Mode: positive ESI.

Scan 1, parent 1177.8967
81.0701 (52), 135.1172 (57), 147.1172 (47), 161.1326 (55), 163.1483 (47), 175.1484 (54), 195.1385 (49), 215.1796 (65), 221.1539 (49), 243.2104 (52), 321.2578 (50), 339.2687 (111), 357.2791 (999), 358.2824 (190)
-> By mass alone: 161.1326 C12H17+, 135.1172 C10H15+, 81.0701 C6H9+. Formula: undetermined. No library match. Retention time: 297 s.

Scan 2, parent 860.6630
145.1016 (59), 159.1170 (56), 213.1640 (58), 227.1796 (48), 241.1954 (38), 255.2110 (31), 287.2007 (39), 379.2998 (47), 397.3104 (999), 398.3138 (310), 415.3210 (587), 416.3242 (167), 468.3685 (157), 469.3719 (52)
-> By mass alone: 159.1170 C12H15+, 145.1016 C11H13+. Formula: undetermined. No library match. Retention time: 298 s.

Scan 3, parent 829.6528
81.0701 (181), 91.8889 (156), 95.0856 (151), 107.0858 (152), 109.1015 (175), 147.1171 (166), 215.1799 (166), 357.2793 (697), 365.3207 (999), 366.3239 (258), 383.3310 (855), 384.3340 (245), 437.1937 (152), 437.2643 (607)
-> By mass alone: 147.1171 C11H15+, 109.1015 C8H13+, 107.0858 C8H11+, 95.0856 C7H11+, 81.0701 C6H9+. Formula: undetermined. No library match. Retention time: 298 s.

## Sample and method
Organism or sample type: Homo sapiens
Acquired on: Q Exactive
Study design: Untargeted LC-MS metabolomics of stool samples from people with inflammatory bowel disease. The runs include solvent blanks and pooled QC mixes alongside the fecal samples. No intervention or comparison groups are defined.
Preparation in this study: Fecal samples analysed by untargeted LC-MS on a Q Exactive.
Material: feces
Clinical group: inflammatory bowel disease
Dataset: IBD Stool Samples Metabolomics
